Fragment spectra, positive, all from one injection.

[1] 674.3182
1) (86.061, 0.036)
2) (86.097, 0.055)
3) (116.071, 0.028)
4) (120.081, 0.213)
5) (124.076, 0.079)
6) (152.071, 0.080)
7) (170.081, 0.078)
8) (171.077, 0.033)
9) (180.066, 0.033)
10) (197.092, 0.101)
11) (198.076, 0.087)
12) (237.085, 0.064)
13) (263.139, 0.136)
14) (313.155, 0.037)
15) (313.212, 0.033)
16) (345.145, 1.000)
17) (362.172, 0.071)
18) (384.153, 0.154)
Fragments with one fitting formula: 152.071 C8H10NO2+, 124.076 C7H10NO+, 120.081 C8H10N+, 86.097 C5H12N+. RT 224 s.

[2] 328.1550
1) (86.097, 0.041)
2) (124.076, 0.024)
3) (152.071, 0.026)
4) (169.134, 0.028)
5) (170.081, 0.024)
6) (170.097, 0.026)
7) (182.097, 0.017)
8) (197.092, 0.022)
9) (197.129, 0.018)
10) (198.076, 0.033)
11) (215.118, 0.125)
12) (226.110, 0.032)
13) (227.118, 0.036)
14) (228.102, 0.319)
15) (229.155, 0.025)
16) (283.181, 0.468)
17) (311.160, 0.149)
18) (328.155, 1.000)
Ion formula probably C19H22NO4+. RT 224 s.

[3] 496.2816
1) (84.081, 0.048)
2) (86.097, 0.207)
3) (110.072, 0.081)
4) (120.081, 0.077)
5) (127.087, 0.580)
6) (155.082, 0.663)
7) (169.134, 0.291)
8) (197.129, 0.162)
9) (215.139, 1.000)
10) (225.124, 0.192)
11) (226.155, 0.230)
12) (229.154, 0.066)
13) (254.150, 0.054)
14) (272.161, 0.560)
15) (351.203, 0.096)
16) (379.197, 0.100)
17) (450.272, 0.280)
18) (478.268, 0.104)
Ion formula probably C28H38N3O5+. Estimated probability 0.71. RT 225 s.
Fragment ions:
478.268 C28H36N3O4+
272.161 C12H22N3O4+
254.150 C12H20N3O3+
229.154 C11H21N2O3+
226.155 C11H20N3O2+
225.124 C11H17N2O3+
215.139 C10H19N2O3+
197.129 C10H17N2O2+
169.134 C9H17N2O+
155.082 C7H11N2O2+
127.087 C6H11N2O+
120.081 C8H10N+
110.072 C5H8N3+
86.097 C5H12N+
84.081 C5H10N+

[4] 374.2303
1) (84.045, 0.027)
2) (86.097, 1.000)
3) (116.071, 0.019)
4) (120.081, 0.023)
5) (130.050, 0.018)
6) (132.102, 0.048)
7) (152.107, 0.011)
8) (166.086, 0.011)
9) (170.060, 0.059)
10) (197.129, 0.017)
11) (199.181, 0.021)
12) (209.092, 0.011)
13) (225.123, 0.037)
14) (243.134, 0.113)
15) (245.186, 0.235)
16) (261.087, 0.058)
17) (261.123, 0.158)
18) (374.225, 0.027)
Tentatively CC(C)CC(NC(=O)C(CC(C)C)NC(=O)CCC(N)C(=O)O)C(=O)O or a related isomer (C17H31N3O6, [M+H]+). Class: Carboxylic acids and derivatives. Estimated probability 0.51. RT 229 s.
Fragment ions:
374.225 C17H32N3O6+ (precursor)
261.123 C14H17N2O3+
245.186 C12H25N2O3+
243.134 C11H19N2O4+
170.060 C11H8NO+
132.102 C6H14NO2+
86.097 C5H12N+
Possible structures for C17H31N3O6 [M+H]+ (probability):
0.41 CC(C)CC(NC(=O)C(CC(C)C)NC(=O)CCC(N)C(=O)O)C(=O)O
0.04 CCCCC(NC(=O)C(CC(C)C)NC(=O)CCC(N)C(=O)O)C(=O)O
0.55 something else

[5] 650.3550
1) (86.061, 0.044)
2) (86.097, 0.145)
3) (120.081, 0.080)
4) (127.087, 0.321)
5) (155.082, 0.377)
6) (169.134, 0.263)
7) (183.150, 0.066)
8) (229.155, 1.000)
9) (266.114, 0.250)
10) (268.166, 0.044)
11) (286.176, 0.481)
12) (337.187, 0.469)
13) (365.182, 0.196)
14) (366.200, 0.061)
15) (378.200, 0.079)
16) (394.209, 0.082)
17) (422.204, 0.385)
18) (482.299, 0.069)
Likely formula C30H47N7O9 ([M+H]+, ion C30H48N7O9+). Estimated probability 0.88. RT 230 s.
Fragment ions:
482.299 C23H40N5O6+
422.204 C19H28N5O6+
286.176 C13H24N3O4+
268.166 C13H22N3O3+
266.114 C12H16N3O4+
229.155 C11H21N2O3+
183.150 C10H19N2O+
169.134 C9H17N2O+
155.082 C7H11N2O2+
127.087 C6H11N2O+
120.081 C8H10N+
86.097 C5H12N+
86.061 C4H8NO+

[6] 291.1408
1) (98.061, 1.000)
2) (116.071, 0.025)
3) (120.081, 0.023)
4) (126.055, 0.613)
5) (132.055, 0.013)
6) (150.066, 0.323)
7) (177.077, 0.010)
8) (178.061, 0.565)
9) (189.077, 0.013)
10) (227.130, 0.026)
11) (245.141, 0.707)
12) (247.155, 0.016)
Not annotated. RT 231 s.

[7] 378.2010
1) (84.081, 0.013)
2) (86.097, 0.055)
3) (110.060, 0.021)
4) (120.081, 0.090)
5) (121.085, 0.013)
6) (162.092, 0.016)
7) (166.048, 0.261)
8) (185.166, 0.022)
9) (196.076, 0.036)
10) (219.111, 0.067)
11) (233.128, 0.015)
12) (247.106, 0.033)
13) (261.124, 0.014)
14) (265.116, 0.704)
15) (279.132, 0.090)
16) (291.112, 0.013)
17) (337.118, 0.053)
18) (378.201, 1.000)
Ion formula probably C17H29N3NaO5+. Estimated probability 0.65. RT 232 s.
Fragment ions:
378.201 C17H29N3NaO5+ (precursor)
279.132 C12H20N2NaO4+
265.116 C11H18N2NaO4+
247.106 C11H16N2NaO3+
219.111 C10H16N2NaO2+
196.076 C13H10NO+
166.048 C6H9NNaO3+
120.081 C8H10N+
86.097 C5H12N+

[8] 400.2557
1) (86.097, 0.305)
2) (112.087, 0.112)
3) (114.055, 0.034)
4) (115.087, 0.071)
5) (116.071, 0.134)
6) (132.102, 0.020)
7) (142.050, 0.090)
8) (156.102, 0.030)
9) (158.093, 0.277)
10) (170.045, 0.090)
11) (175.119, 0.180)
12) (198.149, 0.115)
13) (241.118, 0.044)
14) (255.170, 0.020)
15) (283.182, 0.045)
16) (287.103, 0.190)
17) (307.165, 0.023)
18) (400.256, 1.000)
Ion formula probably C18H34N5O5+. A better scan would help confirm this. Estimated probability 0.82. RT 233 s.
Fragment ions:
400.256 C18H34N5O5+ (precursor)
307.165 C16H23N2O4+
255.170 C13H23N2O3+
241.118 C11H17N2O4+
198.149 C11H20NO2+
175.119 C6H15N4O2+
170.045 C7H8NO4+
158.093 C6H12N3O2+
156.102 C8H14NO2+
142.050 C6H8NO3+
132.102 C6H14NO2+
116.071 C5H10NO2+
115.087 C5H11N2O+
114.055 C5H8NO2+
112.087 C5H10N3+
86.097 C5H12N+

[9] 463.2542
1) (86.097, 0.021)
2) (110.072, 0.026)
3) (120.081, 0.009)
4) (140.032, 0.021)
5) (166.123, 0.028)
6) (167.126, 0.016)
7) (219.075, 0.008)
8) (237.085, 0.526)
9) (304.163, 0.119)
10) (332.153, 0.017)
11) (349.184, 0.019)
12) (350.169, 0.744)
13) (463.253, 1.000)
Likely formula C21H36N4O6 ([M+Na]+, ion C21H36N4NaO6+). Estimated probability 0.86. RT 236 s.
Fragment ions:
463.253 C21H36N4NaO6+ (precursor)
350.169 C15H25N3NaO5+
304.163 C14H23N3NaO3+
237.085 C9H14N2NaO4+

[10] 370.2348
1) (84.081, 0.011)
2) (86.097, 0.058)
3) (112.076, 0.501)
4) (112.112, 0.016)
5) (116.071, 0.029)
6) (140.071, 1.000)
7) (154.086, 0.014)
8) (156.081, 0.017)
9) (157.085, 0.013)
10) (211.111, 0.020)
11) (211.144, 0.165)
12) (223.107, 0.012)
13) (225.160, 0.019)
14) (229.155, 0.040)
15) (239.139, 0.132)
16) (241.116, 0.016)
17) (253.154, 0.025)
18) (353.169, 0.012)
Ion formula probably C18H32N3O5+. A better scan would help confirm this. Estimated probability 0.81. RT 238 s.
Fragment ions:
239.139 C12H19N2O3+
211.144 C11H19N2O2+
140.071 C7H10NO2+
112.076 C6H10NO+
86.097 C5H12N+

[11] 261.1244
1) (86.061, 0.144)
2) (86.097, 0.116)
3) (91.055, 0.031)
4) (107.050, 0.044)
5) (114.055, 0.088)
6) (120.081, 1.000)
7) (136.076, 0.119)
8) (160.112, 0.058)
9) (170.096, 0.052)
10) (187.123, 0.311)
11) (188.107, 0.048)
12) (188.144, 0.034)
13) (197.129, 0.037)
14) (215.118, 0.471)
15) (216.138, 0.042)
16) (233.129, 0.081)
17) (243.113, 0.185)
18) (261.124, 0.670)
[M+H]+ of C14H16N2O3; probably cyclo(-L-Phe-D-6-Hyp), O=C1C(Cc2ccccc2)N=C(O)C2(O)CCCN12 or a near isomer. Estimated probability 0.72. RT 238 s.
Fragment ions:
261.124 C14H17N2O3+ (precursor)
243.113 C14H15N2O2+
233.129 C13H17N2O2+
215.118 C13H15N2O+
188.107 C12H14NO+
187.123 C12H15N2+
170.096 C12H12N+
160.112 C11H14N+
136.076 C8H10NO+
120.081 C8H10N+
114.055 C5H8NO2+
107.050 C7H7O+
86.097 C5H12N+
86.061 C4H8NO+
Possible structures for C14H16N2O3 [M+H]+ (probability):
0.30 cyclo(Phe-4-Hyp), O=C1C(Cc2ccccc2)N=C(O)C2CC(O)CN12
0.22 cyclo(-L-Phe-D-6-Hyp), O=C1C(Cc2ccccc2)N=C(O)C2(O)CCCN12
0.08 O=C1NC(Cc2ccccc2)C(=O)N2CCC(O)C12
0.06 3S-hydroxylcyclo(S-Pro-S-Phe), O=C1NC(Cc2ccccc2)C(=O)N2C(O)CCC12
0.34 something else

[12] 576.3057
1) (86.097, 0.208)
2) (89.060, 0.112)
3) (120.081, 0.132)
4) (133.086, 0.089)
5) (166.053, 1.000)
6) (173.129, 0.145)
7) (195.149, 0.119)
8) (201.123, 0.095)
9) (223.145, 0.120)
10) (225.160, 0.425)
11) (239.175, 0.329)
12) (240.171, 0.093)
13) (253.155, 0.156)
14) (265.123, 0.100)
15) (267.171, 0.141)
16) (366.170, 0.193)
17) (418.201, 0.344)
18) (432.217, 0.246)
Fragments with one fitting formula: 173.129 C8H17N2O2+, 133.086 C6H13O3+, 120.081 C8H10N+, 89.060 C4H9O2+, 86.097 C5H12N+. RT 242 s.

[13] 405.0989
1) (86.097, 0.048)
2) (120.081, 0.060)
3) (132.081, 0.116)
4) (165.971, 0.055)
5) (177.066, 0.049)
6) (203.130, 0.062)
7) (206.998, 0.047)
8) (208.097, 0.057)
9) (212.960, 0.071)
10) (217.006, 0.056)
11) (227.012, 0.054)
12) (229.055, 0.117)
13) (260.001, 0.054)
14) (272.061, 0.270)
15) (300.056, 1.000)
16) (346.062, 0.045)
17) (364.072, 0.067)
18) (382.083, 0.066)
Fragments with one fitting formula: 132.081 C9H10N+, 120.081 C8H10N+. RT 243 s.

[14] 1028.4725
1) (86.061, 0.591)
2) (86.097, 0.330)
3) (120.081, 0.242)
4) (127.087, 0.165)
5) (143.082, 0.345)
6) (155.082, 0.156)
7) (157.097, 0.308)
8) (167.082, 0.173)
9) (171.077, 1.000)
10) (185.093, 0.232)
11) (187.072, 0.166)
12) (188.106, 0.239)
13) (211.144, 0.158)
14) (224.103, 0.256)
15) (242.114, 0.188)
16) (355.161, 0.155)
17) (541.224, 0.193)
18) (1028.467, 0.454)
Fragments with one fitting formula: 171.077 C7H11N2O3+, 167.082 C8H11N2O2+, 157.097 C7H13N2O2+, 155.082 C7H11N2O2+, 143.082 C6H11N2O2+, 127.087 C6H11N2O+, 120.081 C8H10N+, 86.097 C5H12N+, 86.061 C4H8NO+. RT 244 s.

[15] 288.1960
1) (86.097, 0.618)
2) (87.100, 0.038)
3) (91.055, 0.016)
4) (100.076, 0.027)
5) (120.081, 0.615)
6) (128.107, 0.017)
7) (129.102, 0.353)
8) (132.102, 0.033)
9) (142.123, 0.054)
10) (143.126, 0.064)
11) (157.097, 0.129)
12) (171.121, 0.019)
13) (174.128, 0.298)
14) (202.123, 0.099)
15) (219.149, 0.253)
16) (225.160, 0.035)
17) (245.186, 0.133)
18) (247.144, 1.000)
Fragments with one fitting formula: 174.128 C12H16N+, 142.123 C8H16NO+, 120.081 C8H10N+, 86.097 C5H12N+. RT 244 s.

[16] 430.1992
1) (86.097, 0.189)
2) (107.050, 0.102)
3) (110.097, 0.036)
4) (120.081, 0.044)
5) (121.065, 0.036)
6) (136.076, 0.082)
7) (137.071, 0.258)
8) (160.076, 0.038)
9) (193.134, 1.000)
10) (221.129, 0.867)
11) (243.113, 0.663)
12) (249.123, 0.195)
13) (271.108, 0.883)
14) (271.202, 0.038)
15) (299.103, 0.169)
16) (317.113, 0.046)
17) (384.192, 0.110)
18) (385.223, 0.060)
Likely formula C22H27N3O6 ([M+H]+, ion C22H28N3O6+). Estimated probability 0.75. RT 245 s.
Fragment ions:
384.192 C21H26N3O4+
317.113 C16H17N2O5+
299.103 C16H15N2O4+
271.108 C15H15N2O3+
249.123 C13H17N2O3+
243.113 C14H15N2O2+
221.129 C12H17N2O2+
193.134 C11H17N2O+
137.071 C7H9N2O+
136.076 C8H10NO+
120.081 C8H10N+
107.050 C7H7O+
86.097 C5H12N+

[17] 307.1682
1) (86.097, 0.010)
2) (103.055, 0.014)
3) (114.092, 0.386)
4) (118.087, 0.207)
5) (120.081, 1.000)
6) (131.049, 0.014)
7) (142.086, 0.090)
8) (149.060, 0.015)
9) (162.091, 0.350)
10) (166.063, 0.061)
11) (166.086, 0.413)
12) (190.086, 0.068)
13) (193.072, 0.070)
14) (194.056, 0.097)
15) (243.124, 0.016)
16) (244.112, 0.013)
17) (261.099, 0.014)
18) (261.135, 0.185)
Fragments with one fitting formula: 142.086 C7H12NO2+, 120.081 C8H10N+, 118.087 C5H12NO2+, 114.092 C6H12NO+. Ranked ion formulas (unconfirmed): C13H27N2O4S+, score 0.47. RT 246 s.

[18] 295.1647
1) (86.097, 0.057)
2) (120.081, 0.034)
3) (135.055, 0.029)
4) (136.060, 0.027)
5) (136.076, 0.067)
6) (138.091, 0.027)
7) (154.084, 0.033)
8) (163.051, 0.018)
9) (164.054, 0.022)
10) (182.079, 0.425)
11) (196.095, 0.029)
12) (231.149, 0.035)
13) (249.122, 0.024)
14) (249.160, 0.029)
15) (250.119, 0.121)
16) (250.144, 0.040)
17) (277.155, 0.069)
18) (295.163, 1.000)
Likely formula C13H24N2O4 ([M+Na]+, ion C13H24N2NaO4+). Class: Carboxylic acids and derivatives. Estimated probability 0.86. RT 248 s.
Fragment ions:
295.163 C13H24N2NaO4+ (precursor)
249.122 C11H18N2NaO3+
196.095 C8H15NNaO3+
182.079 C7H13NNaO3+
154.084 C6H13NNaO2+
138.091 C8H12NO+
136.076 C8H10NO+
136.060 C4H10NO4+
135.055 C7H7N2O+
120.081 C8H10N+
86.097 C5H12N+

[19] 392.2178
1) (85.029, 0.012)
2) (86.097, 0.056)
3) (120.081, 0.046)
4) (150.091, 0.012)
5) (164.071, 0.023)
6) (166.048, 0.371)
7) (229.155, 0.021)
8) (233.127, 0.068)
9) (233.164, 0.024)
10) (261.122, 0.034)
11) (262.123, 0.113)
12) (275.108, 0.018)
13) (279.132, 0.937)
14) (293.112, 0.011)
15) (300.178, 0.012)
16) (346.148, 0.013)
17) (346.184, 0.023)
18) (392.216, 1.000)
Ion formula probably C18H31N3NaO5+. Estimated probability 0.69. RT 248 s.
Fragment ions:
392.216 C18H31N3NaO5+ (precursor)
279.132 C12H20N2NaO4+
233.127 C11H18N2NaO2+
166.048 C6H9NNaO3+
120.081 C8H10N+
86.097 C5H12N+

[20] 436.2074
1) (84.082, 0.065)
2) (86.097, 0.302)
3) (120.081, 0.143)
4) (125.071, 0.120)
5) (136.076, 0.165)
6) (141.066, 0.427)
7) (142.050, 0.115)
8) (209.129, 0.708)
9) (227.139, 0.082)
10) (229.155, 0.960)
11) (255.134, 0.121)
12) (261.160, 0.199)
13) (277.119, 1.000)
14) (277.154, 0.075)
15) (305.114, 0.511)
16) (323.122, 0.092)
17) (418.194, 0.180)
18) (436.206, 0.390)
Ranked ion formulas (unconfirmed): C21H30N3O7+, score 0.80. Top candidate: [M+H]+ of C21H29N3O7. Under C21H30N3O7+: fragments: 305.114 C15H17N2O5+, 277.119 C14H17N2O4+, 261.160 C15H21N2O2+, 255.134 C12H19N2O4+, 229.155 C11H21N2O3+, 227.139 C11H19N2O3+, 209.129 C11H17N2O2+, 142.050 C6H8NO3+, 141.066 C6H9N2O2+, 136.076 C8H10NO+, 125.071 C6H9N2O+, 120.081 C8H10N+, 86.097 C5H12N+, 84.082 C5H10N+. RT 248 s.

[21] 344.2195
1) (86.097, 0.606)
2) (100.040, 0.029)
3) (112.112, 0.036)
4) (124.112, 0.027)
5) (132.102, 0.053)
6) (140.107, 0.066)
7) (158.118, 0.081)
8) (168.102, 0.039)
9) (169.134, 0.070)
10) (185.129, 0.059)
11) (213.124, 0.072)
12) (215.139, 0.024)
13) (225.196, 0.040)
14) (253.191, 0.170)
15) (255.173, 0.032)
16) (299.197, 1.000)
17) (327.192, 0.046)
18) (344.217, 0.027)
Ion formula probably C16H30N3O5+. A better scan would help confirm this. Estimated probability 0.80. RT 250 s.
Fragment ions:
344.217 C16H30N3O5+ (precursor)
327.192 C16H27N2O5+
299.197 C15H27N2O4+
253.191 C14H25N2O2+
213.124 C10H17N2O3+
185.129 C9H17N2O2+
169.134 C9H17N2O+
158.118 C8H16NO2+
140.107 C8H14NO+
132.102 C6H14NO2+
86.097 C5H12N+

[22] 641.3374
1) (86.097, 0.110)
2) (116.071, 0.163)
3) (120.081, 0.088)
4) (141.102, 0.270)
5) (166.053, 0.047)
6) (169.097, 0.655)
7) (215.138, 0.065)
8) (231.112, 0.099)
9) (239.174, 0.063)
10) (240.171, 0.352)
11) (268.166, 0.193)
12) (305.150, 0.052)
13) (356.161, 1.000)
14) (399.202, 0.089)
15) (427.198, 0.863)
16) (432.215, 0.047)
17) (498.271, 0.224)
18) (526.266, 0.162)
Fragments with one fitting formula: 169.097 C8H13N2O2+, 141.102 C7H13N2O+, 120.081 C8H10N+, 116.071 C5H10NO2+, 86.097 C5H12N+. RT 251 s.

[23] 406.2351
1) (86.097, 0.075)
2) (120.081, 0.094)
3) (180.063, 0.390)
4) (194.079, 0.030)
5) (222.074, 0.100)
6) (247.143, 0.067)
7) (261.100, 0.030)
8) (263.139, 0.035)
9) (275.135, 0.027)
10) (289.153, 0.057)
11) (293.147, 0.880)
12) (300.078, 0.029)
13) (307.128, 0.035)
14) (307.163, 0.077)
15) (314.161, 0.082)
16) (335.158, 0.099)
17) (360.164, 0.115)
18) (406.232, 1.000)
Fragments with one fitting formula: 120.081 C8H10N+, 86.097 C5H12N+. RT 253 s.

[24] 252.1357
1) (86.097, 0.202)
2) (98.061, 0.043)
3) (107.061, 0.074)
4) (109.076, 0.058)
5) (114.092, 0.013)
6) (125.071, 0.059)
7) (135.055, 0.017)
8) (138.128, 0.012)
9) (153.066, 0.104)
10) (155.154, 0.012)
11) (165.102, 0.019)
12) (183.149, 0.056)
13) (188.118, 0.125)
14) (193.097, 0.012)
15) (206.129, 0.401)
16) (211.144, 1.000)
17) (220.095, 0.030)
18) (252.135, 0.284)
Ion formula probably C12H18N3O3+. RT 253 s.

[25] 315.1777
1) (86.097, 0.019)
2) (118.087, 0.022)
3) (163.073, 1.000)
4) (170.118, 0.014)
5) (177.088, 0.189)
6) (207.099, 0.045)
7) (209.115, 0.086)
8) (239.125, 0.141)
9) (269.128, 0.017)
No confident match or formula. RT 255 s.

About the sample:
Acquired on: Q Exactive
Run details: extract: PPL SPE, acidified to pH 2; method: native ESI with post-column iron addition; medium: iron-free medium; run type: medium control
Data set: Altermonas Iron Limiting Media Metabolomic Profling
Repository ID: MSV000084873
